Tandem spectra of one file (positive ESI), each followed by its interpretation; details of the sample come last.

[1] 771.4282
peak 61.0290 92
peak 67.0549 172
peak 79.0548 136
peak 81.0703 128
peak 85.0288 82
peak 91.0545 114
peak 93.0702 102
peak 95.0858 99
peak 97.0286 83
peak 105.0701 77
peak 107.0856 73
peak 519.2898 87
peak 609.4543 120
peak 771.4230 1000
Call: Fragments with one fitting formula: 107.0856 C8H11+, 105.0701 C8H9+, 97.0286 C5H5O2+, 95.0858 C7H11+, 93.0702 C7H9+, 91.0545 C7H7+, 85.0288 C4H5O2+, 81.0703 C6H9+, 79.0548 C6H7+. Commonly read as 91.0545 (benzyl or tropylium), though other structures fit. CE 27.5.

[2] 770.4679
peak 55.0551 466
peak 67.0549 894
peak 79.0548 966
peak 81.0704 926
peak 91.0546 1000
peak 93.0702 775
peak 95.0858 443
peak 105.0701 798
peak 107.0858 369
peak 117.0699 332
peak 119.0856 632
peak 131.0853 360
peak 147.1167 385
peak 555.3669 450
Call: Fragments with one fitting formula: 147.1167 C11H15+, 131.0853 C10H11+, 119.0856 C9H11+, 117.0699 C9H9+, 107.0858 C8H11+, 105.0701 C8H9+, 95.0858 C7H11+, 93.0702 C7H9+, 91.0546 C7H7+, 81.0704 C6H9+, 79.0548 C6H7+. Commonly read as 91.0546 (benzyl or tropylium), though other structures fit. CE 27.5.

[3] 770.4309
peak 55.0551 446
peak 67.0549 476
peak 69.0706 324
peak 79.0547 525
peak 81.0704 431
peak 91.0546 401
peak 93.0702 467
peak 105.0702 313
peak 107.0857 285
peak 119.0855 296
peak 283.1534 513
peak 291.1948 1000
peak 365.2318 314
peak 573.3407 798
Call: Ion C39H64NO14+, likely [M+NH4]+ of C39H60O14; structure open. CE 27.5.
Peaks:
55.0551 = C4H7+
67.0549 = C5H7+
69.0706 = C5H9+
79.0547 = C6H7+
81.0704 = C6H9+
91.0546 = C7H7+
93.0702 = C7H9+
105.0702 = C8H9+
107.0857 = C8H11+
119.0855 = C9H11+
283.1534 = C15H23O5+
291.1948 = C18H27O3+
365.2318 = C21H33O5+
573.3407 = C33H49O8+

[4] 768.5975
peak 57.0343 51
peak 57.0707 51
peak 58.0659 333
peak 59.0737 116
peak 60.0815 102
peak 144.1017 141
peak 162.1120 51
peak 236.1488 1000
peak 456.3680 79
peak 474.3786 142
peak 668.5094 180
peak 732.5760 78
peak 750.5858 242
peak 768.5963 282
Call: Neutral losses: H2O to 750.5858. Fragments with one fitting formula: 144.1017 C7H14NO2+. CE 27.5.

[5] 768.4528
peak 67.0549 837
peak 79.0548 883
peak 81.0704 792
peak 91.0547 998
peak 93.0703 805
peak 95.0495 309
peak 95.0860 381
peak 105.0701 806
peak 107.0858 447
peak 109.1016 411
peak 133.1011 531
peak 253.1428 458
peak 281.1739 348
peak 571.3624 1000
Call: Ion C40H66NO13+, likely [M+NH4]+ of C40H62O13; structure open. CE 27.5.
Peaks:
67.0549 = C5H7+
79.0548 = C6H7+
81.0704 = C6H9+
91.0547 = C7H7+
93.0703 = C7H9+
95.0495 = C6H7O+
95.0860 = C7H11+
105.0701 = C8H9+
107.0858 = C8H11+
109.1016 = C8H13+
133.1011 = C10H13+
253.1428 = C14H21O4+
571.3624 = C34H51O7+

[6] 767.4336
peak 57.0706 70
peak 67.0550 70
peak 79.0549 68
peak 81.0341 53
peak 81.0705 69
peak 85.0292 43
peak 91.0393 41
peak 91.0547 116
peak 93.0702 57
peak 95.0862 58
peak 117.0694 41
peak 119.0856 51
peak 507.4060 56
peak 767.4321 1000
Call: Fragments with one fitting formula: 119.0856 C9H11+, 117.0694 C9H9+, 93.0702 C7H9+, 91.0547 C7H7+, 91.0393 C3H7O3+, 81.0341 C5H5O+. Commonly read as 91.0547 (benzyl or tropylium), though other structures fit. CE 27.5.

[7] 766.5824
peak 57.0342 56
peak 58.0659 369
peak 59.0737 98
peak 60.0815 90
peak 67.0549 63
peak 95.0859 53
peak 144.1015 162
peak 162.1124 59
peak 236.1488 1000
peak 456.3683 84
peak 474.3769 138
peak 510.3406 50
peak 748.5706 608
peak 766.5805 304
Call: Fragments with one fitting formula: 162.1124 C7H16NO3+, 144.1015 C7H14NO2+, 95.0859 C7H11+. CE 27.5.

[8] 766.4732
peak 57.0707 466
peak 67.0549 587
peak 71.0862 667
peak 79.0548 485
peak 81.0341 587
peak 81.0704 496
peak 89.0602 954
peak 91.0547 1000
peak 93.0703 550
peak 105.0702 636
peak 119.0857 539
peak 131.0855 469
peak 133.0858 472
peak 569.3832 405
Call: Ion formula probably C41H68NO12+. CE 27.5.
Peaks:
57.0707 = C4H9+
67.0549 = C5H7+
71.0862 = C5H11+
79.0548 = C6H7+
81.0341 = C5H5O+
81.0704 = C6H9+
91.0547 = C7H7+
93.0703 = C7H9+
105.0702 = C8H9+
119.0857 = C9H11+
131.0855 = C10H11+
569.3832 = C35H53O6+

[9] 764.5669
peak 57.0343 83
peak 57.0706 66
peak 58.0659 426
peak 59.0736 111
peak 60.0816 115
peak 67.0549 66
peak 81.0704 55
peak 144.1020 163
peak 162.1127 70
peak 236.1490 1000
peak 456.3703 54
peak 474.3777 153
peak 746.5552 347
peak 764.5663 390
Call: Fragments with one fitting formula: 162.1127 C7H16NO3+, 144.1020 C7H14NO2+, 81.0704 C6H9+. CE 27.5.

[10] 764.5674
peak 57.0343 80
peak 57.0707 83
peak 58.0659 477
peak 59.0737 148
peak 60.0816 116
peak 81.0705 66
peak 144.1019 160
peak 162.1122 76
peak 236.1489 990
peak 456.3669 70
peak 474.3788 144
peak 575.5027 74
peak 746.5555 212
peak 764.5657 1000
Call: Fragments with one fitting formula: 162.1122 C7H16NO3+, 144.1019 C7H14NO2+, 81.0705 C6H9+. CE 27.5.

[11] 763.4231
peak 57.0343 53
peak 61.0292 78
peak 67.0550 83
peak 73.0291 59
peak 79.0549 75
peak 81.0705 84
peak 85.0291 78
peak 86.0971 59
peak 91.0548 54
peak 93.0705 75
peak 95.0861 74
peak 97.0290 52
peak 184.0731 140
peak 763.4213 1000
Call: Fragments with one fitting formula: 97.0290 C5H5O2+, 95.0861 C7H11+, 93.0705 C7H9+, 91.0548 C7H7+, 81.0705 C6H9+. Commonly read as 91.0548 (benzyl or tropylium), though other structures fit. CE 27.5.

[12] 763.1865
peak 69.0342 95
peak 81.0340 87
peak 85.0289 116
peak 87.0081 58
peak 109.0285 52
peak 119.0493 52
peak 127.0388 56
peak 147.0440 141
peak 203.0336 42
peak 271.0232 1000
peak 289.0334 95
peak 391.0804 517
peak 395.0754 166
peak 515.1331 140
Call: Ion formula probably C38H35O17+. CE 27.5.
Peaks:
69.0342 = C4H5O+
81.0340 = C5H5O+
85.0289 = C4H5O2+
87.0081 = C3H3O3+
109.0285 = C6H5O2+
119.0493 = C8H7O+
127.0388 = C6H7O3+
147.0440 = C9H7O2+
203.0336 = C11H7O4+
391.0804 = C22H15O7+
395.0754 = C21H15O8+
515.1331 = C29H23O9+

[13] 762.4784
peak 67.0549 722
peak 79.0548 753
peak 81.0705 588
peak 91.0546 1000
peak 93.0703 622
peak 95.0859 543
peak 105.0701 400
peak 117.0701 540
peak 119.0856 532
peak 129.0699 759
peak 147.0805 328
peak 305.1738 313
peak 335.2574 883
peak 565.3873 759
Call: Fragments with one fitting formula: 129.0699 C10H9+, 119.0856 C9H11+, 117.0701 C9H9+, 105.0701 C8H9+, 95.0859 C7H11+, 93.0703 C7H9+, 91.0546 C7H7+, 81.0705 C6H9+, 79.0548 C6H7+. Commonly read as 91.0546 (benzyl or tropylium), though other structures fit. CE 27.5.

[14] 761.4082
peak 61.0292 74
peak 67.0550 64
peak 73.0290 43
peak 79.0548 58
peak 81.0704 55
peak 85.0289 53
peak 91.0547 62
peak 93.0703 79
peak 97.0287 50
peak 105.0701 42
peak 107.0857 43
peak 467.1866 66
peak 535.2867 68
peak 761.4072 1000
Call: Fragments with one fitting formula: 107.0857 C8H11+, 105.0701 C8H9+, 97.0287 C5H5O2+, 93.0703 C7H9+, 91.0547 C7H7+, 85.0289 C4H5O2+, 81.0704 C6H9+, 79.0548 C6H7+. Commonly read as 91.0547 (benzyl or tropylium), though other structures fit. CE 27.5.

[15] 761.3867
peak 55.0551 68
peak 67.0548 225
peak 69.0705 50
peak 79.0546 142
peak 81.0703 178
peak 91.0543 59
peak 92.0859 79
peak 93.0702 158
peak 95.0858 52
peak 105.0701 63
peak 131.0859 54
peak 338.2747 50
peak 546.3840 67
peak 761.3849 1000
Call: Fragments with one fitting formula: 131.0859 C10H11+, 105.0701 C8H9+, 95.0858 C7H11+, 93.0702 C7H9+, 91.0543 C7H7+, 81.0703 C6H9+, 79.0546 C6H7+, 69.0705 C5H9+, 67.0548 C5H7+. Commonly read as 91.0543 (benzyl or tropylium), though other structures fit. CE 27.5.

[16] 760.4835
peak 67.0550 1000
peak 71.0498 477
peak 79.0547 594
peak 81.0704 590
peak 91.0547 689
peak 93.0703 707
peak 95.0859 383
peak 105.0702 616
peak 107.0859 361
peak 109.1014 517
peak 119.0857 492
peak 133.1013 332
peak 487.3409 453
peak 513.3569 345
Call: Fragments with one fitting formula: 133.1013 C10H13+, 119.0857 C9H11+, 109.1014 C8H13+, 107.0859 C8H11+, 105.0702 C8H9+, 95.0859 C7H11+, 93.0703 C7H9+, 91.0547 C7H7+, 81.0704 C6H9+, 79.0547 C6H7+. Commonly read as 91.0547 (benzyl or tropylium), though other structures fit. CE 27.5.

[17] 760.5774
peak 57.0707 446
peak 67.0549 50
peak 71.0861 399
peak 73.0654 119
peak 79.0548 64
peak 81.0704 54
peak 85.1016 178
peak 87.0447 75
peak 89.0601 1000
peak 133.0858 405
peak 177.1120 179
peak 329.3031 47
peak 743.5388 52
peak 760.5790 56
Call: Tentatively CCCCCCCCCCCCCCOCCOCCOCCOCCOCCOCCOCCOCCOCCOCCOCCOCCO or a related isomer (C38H78O13, [M+NH4]+). CE 27.5.
Structure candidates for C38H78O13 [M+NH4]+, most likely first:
0.51 CCCCCCCCCCCCCCOCCOCCOCCOCCOCCOCCOCCOCCOCCOCCOCCOCCO
0.49 none of these
Peaks:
57.0707 = C4H9+
67.0549 = C5H7+
71.0861 = C5H11+
73.0654 = C4H9O+
79.0548 = C6H7+
81.0704 = C6H9+
85.1016 = C6H13+
87.0447 = C4H7O2+
89.0601 = C4H9O2+
133.0858 = C6H13O3+
177.1120 = C8H17O4+
760.5790 = C38H82NO13+ (precursor)

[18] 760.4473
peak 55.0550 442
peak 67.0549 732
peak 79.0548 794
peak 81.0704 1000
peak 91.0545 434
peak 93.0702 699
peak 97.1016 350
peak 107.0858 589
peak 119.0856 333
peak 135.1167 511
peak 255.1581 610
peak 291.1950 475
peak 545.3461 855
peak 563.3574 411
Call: Fragments with one fitting formula: 135.1167 C10H15+, 119.0856 C9H11+, 107.0858 C8H11+, 97.1016 C7H13+, 93.0702 C7H9+, 91.0545 C7H7+, 81.0704 C6H9+, 79.0548 C6H7+. Commonly read as 91.0545 (benzyl or tropylium), though other structures fit. CE 27.5.

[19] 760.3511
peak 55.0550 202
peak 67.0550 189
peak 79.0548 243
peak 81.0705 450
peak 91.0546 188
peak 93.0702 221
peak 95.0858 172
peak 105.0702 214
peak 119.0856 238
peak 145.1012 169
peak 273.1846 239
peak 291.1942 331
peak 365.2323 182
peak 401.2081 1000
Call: Fragments with one fitting formula: 145.1012 C11H13+, 119.0856 C9H11+, 105.0702 C8H9+, 95.0858 C7H11+, 93.0702 C7H9+, 91.0546 C7H7+, 81.0705 C6H9+, 79.0548 C6H7+. Commonly read as 91.0546 (benzyl or tropylium), though other structures fit. CE 27.5.

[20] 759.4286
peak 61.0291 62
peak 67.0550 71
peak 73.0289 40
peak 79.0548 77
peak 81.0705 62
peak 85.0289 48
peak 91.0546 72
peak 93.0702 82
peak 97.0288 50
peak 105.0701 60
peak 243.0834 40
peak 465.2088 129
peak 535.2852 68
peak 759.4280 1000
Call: Ion C40H64NaO12+, likely [M+Na]+ of C40H64O12; structure open. CE 27.5.
Peaks:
61.0291 = C2H5O2+
67.0550 = C5H7+
73.0289 = C3H5O2+
79.0548 = C6H7+
81.0705 = C6H9+
85.0289 = C4H5O2+
91.0546 = C7H7+
93.0702 = C7H9+
97.0288 = C5H5O2+
105.0701 = C8H9+
243.0834 = C9H16NaO6+
465.2088 = C22H34NaO9+
759.4280 = C40H64NaO12+ (precursor)

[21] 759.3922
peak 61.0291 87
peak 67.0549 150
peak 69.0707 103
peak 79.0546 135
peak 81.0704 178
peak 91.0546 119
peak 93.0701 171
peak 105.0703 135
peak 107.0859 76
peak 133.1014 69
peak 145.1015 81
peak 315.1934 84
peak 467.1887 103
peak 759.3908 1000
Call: Fragments with one fitting formula: 145.1015 C11H13+, 133.1014 C10H13+, 107.0859 C8H11+, 105.0703 C8H9+, 93.0701 C7H9+, 91.0546 C7H7+, 81.0704 C6H9+, 79.0546 C6H7+. Commonly read as 91.0546 (benzyl or tropylium), though other structures fit. CE 27.5.

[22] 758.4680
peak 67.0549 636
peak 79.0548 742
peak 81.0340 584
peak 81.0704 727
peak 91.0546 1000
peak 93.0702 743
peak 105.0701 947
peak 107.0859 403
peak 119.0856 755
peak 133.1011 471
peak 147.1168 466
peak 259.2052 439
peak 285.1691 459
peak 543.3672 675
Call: Ion C39H68NO13+, likely [M+NH4]+ of C39H64O13; structure open. CE 27.5.
Peaks:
67.0549 = C5H7+
79.0548 = C6H7+
81.0340 = C5H5O+
81.0704 = C6H9+
91.0546 = C7H7+
93.0702 = C7H9+
105.0701 = C8H9+
107.0859 = C8H11+
119.0856 = C9H11+
133.1011 = C10H13+
147.1168 = C11H15+
259.2052 = C18H27O+
285.1691 = C15H25O5+

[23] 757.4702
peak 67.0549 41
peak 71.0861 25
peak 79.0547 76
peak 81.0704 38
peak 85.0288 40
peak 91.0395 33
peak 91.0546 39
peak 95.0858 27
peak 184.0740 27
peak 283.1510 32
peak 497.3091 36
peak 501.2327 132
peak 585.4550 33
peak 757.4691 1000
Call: Ion C38H70NaO13+, likely [M+Na]+ of C38H70O13; structure open. CE 27.5.
Peaks:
67.0549 = C5H7+
71.0861 = C5H11+
79.0547 = C6H7+
81.0704 = C6H9+
85.0288 = C4H5O2+
91.0395 = C3H7O3+
91.0546 = C7H7+
95.0858 = C7H11+
184.0740 = C9H12O4+•
283.1510 = C13H24NaO5+
497.3091 = C25H46NaO8+
501.2327 = C22H38NaO11+
757.4691 = C38H70NaO13+ (precursor)

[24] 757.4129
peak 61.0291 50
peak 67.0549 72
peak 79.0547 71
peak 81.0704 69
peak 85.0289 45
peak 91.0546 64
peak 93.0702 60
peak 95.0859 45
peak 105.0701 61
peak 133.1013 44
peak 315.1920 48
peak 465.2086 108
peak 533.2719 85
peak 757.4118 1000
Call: Fragments with one fitting formula: 133.1013 C10H13+, 105.0701 C8H9+, 95.0859 C7H11+, 93.0702 C7H9+, 91.0546 C7H7+, 85.0289 C4H5O2+, 81.0704 C6H9+, 79.0547 C6H7+. Commonly read as 91.0546 (benzyl or tropylium), though other structures fit. CE 27.5.

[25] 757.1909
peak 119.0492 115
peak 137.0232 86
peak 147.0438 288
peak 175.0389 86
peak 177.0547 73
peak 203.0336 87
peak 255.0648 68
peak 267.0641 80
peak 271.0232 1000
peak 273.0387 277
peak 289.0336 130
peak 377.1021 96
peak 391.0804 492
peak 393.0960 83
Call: Formula candidates: C43H33O13+ 0.66. If right, neutral C43H32O13, [M+H]+. Assuming C43H33O13+: assigned ions: 393.0960 C22H17O7+, 391.0804 C22H15O7+, 377.1021 C22H17O6+, 289.0336 C14H9O7+, 273.0387 C14H9O6+, 255.0648 C15H11O4+, 203.0336 C11H7O4+, 177.0547 C10H9O3+, 175.0389 C10H7O3+, 147.0438 C9H7O2+, 137.0232 C7H5O3+, 119.0492 C8H7O+. CE 27.5.

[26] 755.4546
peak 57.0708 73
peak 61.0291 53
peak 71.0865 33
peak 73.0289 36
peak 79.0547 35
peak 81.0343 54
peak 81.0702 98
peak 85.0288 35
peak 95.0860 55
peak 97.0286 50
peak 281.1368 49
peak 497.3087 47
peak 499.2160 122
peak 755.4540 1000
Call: Fragments with one fitting formula: 97.0286 C5H5O2+, 95.0860 C7H11+, 85.0288 C4H5O2+, 81.0702 C6H9+, 79.0547 C6H7+, 73.0289 C3H5O2+. CE 27.5.

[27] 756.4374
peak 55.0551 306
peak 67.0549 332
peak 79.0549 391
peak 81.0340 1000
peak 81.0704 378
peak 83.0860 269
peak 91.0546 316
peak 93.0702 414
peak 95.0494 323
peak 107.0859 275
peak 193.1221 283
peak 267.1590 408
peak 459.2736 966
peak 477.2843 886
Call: Fragments with one fitting formula: 107.0859 C8H11+, 95.0494 C6H7O+, 93.0702 C7H9+, 91.0546 C7H7+, 83.0860 C6H11+, 81.0704 C6H9+, 81.0340 C5H5O+. Commonly read as 91.0546 (benzyl or tropylium), though other structures fit. CE 27.5.

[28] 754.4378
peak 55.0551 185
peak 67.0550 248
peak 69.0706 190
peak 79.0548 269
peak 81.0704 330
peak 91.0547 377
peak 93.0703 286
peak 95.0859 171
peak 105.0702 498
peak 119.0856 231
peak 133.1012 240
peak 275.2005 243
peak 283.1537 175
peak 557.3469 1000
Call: Ion C39H64NO13+, likely [M+NH4]+ of C39H60O13; structure open. CE 27.5.
Peaks:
55.0551 = C4H7+
67.0550 = C5H7+
69.0706 = C5H9+
79.0548 = C6H7+
81.0704 = C6H9+
91.0547 = C7H7+
93.0703 = C7H9+
95.0859 = C7H11+
105.0702 = C8H9+
119.0856 = C9H11+
133.1012 = C10H13+
275.2005 = C18H27O2+
283.1537 = C15H23O5+
557.3469 = C33H49O7+

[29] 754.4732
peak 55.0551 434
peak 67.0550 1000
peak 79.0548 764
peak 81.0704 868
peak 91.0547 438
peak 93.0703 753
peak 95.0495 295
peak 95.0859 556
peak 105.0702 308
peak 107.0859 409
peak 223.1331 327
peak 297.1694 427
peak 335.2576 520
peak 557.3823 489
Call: Fragments with one fitting formula: 107.0859 C8H11+, 105.0702 C8H9+, 95.0859 C7H11+, 95.0495 C6H7O+, 93.0703 C7H9+, 91.0547 C7H7+, 81.0704 C6H9+, 79.0548 C6H7+. Commonly read as 91.0547 (benzyl or tropylium), though other structures fit. CE 27.5.

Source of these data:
Source given for the study: Alsophila spinulosa
Instrument: Q Exactive
Title: Reference metabolome of Alsophila spinulosa, several tissues, redundant spectra removed
